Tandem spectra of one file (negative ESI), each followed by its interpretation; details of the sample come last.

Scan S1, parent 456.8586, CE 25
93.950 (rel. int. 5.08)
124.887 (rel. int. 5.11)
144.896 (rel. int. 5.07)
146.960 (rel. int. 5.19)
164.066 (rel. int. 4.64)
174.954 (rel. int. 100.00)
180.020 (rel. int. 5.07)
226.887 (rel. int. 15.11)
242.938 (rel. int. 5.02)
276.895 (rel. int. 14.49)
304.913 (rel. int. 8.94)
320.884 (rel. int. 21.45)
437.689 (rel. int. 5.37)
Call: Likely inorganic or metal-containing ion. Retention 0.8 min.

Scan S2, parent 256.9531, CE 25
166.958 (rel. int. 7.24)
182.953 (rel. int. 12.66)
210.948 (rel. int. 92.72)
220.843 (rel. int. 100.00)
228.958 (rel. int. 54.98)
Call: Likely inorganic or metal-containing ion. Retention 0.9 min.

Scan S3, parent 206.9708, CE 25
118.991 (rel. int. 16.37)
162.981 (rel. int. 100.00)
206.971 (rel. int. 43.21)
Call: Likely inorganic or metal-containing ion. A better scan would help confirm this. Retention 0.9 min.

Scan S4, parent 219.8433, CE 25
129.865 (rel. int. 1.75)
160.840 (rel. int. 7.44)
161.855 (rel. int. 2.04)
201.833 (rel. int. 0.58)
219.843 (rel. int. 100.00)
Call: Likely inorganic or metal-containing ion. A better scan would help confirm this. Retention 0.9 min.

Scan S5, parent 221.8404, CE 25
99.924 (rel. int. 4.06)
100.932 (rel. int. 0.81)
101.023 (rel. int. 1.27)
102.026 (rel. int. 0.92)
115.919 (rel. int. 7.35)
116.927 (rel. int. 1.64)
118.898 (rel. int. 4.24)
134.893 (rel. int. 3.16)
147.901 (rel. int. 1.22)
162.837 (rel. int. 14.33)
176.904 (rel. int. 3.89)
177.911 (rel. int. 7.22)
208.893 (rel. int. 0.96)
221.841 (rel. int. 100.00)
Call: Likely inorganic or metal-containing ion. Retention 0.9 min.

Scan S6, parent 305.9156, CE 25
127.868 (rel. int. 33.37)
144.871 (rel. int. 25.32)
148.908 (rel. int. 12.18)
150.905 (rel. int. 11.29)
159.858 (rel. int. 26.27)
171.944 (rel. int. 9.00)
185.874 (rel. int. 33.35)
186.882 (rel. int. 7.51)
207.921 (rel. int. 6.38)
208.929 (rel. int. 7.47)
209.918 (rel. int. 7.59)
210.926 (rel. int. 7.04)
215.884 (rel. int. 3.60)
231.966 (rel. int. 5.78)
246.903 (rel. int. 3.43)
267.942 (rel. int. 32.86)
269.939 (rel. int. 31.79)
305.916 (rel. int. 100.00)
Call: Likely inorganic or metal-containing ion. Retention 0.9 min.

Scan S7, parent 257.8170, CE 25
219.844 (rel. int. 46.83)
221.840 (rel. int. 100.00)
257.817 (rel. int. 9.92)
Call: Likely inorganic or metal-containing ion. Retention 0.9 min.

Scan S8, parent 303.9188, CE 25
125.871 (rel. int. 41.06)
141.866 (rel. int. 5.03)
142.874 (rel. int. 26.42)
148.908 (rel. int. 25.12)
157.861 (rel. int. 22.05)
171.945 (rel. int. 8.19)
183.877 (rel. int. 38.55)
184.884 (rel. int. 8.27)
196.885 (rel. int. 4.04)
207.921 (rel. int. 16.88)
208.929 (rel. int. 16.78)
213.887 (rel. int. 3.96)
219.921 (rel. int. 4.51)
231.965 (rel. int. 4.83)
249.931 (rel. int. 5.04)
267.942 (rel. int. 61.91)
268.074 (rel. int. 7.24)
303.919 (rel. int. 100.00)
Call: Likely inorganic or metal-containing ion. Retention 0.9 min.

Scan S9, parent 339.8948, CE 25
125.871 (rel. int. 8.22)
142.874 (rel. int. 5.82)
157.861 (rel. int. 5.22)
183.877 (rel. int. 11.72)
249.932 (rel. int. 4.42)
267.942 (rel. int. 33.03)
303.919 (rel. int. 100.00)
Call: Likely inorganic or metal-containing ion. Retention 0.9 min.

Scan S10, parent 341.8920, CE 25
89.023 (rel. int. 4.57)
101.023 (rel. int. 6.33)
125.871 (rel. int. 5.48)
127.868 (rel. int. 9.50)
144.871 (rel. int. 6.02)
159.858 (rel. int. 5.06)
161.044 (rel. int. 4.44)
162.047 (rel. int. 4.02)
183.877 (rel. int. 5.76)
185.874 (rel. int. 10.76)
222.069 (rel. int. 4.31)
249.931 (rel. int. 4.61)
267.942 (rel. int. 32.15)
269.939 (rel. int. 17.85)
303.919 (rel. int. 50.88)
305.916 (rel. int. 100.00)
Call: Likely inorganic or metal-containing ion. Retention 0.9 min.

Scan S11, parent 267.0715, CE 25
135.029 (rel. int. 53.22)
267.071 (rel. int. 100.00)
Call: The ion is C10H11N4O5-. A better scan would help confirm this. Retention 0.9 min.

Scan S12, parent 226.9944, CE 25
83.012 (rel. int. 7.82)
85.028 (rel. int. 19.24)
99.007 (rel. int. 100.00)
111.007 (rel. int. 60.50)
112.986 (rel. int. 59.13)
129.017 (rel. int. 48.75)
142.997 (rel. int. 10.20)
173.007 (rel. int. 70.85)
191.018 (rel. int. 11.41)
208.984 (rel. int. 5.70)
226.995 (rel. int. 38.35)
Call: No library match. No formula scored well. Neutral losses: HCl to 191.018, H3PO4 to 129.017. Retention 0.9 min.

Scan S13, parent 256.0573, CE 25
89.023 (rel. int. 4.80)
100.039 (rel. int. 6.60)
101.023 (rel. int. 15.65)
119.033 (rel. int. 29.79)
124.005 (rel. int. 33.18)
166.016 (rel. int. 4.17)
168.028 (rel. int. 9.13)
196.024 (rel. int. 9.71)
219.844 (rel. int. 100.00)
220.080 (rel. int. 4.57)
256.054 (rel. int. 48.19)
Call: Ion formula probably C8H15ClNO6-. Retention 0.9 min.

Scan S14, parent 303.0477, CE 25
135.029 (rel. int. 8.85)
160.840 (rel. int. 7.20)
267.071 (rel. int. 100.00) (C10H11N4O5-)
Call: [M+Cl]- of C10H12N4O5, probably Inosine, O=c1nc[nH]c2c1ncn2C1OC(CO)C(O)C1O. Likely class: Purine nucleosides. Retention 1.0 min.
Ranked candidates for C10H12N4O5 [M+Cl]-: Inosine, O=c1nc[nH]c2c1ncn2C1OC(CO)C(O)C1O 0.74; Allopurinol riboside, OCC1OC(n2ncc3c(O)ncnc32)C(O)C1O 0.12; none of these 0.14

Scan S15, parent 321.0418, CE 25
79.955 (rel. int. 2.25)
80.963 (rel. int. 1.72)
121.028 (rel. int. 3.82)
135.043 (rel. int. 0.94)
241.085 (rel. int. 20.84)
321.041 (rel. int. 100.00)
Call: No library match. Candidate ion formulas, none certain: C15H13O6S-, score 0.16. Neutral losses: SO3 to 241.085. Retention 1.0 min.

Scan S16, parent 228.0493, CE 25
99.007 (rel. int. 5.76)
100.010 (rel. int. 11.43)
112.010 (rel. int. 11.69)
112.986 (rel. int. 5.18) (C4HO4-)
113.990 (rel. int. 9.83)
125.016 (rel. int. 5.93)
130.021 (rel. int. 11.07)
140.033 (rel. int. 5.75) (C6H6NO3-)
168.028 (rel. int. 100.00) (C7H6NO4-)
174.011 (rel. int. 14.62)
228.049 (rel. int. 94.78) (C9H10NO6- (precursor))
Call: Ion formula probably C9H10NO6-. A better scan would help confirm this. Retention 1.0 min.

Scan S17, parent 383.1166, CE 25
83.012 (rel. int. 3.89)
85.028 (rel. int. 7.67)
87.007 (rel. int. 6.21)
89.023 (rel. int. 73.29)
101.023 (rel. int. 59.28)
113.023 (rel. int. 42.60) (C5H5O3-)
119.033 (rel. int. 52.15) (C4H7O4-)
131.033 (rel. int. 8.40) (C5H7O4-)
134.045 (rel. int. 10.24)
143.033 (rel. int. 16.78) (C6H7O4-)
149.044 (rel. int. 5.44) (C5H9O5-)
159.028 (rel. int. 3.23) (C6H7O5-)
161.044 (rel. int. 11.44) (C6H9O5-)
179.054 (rel. int. 39.28) (C6H11O6-)
221.065 (rel. int. 23.07) (C8H13O7-)
383.117 (rel. int. 100.00) (C14H23O12- (precursor))
Call: C14H23O12-; most likely C14H24O12 as [M-H]-. No structure assigned. Likely class: Organooxygen compounds. Retention 1.0 min.
Ranked candidates for C14H24O12 [M-H]-: O=C(O)CC1OC(CO)C(OC2OC(CO)C(O)C(O)C2O)C(O)C1O 0.09; 1-O-acetylmaltose, CC(=O)OC1OC(CO)C(OC2OC(CO)C(O)C(O)C2O)C(O)C1O 0.04; none of these 0.87

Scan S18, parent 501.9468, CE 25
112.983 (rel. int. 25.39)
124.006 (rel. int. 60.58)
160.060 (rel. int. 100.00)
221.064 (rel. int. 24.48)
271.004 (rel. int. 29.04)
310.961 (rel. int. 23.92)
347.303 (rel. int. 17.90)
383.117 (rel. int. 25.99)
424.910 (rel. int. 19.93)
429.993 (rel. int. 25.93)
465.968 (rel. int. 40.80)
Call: Likely inorganic or metal-containing ion. A better scan would help confirm this. Retention 1.0 min.

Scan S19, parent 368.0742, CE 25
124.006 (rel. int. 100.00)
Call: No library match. No formula scored well. Retention 1.0 min.

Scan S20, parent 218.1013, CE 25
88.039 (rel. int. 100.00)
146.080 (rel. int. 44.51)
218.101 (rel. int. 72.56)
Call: Ion formula probably C9H16NO5-. A better scan would help confirm this. The spectrum may be mixed. Retention 1.0 min.

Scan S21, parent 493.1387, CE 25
143.033 (rel. int. 4.31) (C6H7O4-)
151.024 (rel. int. 100.00)
161.044 (rel. int. 10.35) (C6H9O5-)
221.063 (rel. int. 6.46)
267.071 (rel. int. 8.72) (C10H11N4O5-)
289.052 (rel. int. 11.58)
Call: Ion formula probably C17H25N4O13-. Retention 1.0 min.

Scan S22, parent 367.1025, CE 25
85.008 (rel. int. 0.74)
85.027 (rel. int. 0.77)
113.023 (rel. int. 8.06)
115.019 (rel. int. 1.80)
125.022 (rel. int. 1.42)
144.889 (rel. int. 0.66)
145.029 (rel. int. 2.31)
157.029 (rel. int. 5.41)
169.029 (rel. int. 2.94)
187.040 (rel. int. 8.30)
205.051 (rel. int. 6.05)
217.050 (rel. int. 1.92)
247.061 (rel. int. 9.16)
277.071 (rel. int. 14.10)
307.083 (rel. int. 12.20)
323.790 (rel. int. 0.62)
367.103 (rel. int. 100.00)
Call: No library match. No formula scored well. Neutral losses: C6H10O5 to 205.051, C6H12O6 to 187.040. Retention 1.0 min.

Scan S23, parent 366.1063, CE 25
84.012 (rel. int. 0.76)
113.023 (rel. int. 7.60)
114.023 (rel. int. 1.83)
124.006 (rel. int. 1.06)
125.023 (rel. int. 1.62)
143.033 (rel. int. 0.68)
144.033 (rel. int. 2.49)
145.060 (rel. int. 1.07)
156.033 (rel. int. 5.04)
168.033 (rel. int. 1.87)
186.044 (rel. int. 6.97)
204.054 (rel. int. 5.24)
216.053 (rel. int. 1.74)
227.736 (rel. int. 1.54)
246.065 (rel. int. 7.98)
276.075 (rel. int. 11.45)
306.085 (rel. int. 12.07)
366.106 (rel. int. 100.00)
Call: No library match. No formula scored well. Neutral losses: C2H4O2 to 306.085, C6H10O5 to 204.054, C6H12O6 to 186.044. Retention 1.0 min.

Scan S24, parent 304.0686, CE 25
110.034 (rel. int. 4.69)
124.006 (rel. int. 100.00) (C2H6NO3S-)
Call: Ion formula probably C8H18NO9S-. Another ion of the same compound would help confirm this. Retention 1.0 min.

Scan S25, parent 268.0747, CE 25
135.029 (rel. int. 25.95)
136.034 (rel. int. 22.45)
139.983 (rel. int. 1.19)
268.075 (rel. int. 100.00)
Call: The ion is C10H11N4O5-. What was isolated is the M+1 isotope of that ion. Retention 1.0 min.

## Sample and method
Sample origin: Mus musculus
Instrument: Thermo Q Exactive Plus Orbitrap
Preparation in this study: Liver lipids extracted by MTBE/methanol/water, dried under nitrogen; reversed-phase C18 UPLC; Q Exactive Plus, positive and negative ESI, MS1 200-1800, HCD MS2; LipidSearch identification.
Treatment: normal diet
Method: negative mode, reversed phase C18
Genotype: LBP overexpression knock-in (LBP KI/KI)
Material: liver
Time: 16 weeks
Study: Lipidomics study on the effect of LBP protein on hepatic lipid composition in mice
